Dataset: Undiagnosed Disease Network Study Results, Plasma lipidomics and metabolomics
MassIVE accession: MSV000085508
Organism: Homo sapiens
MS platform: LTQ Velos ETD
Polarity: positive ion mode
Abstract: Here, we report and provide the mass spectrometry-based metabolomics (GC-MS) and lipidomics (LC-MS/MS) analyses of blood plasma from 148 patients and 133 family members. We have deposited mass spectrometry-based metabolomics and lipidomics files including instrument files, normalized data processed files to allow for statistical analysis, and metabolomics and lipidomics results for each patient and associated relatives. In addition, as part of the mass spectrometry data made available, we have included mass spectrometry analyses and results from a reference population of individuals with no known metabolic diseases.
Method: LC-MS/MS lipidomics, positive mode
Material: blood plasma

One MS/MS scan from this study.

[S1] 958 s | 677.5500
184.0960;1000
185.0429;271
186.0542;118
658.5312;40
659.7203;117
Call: Likely inorganic or metal-containing ion. This scan alone may not settle the call.
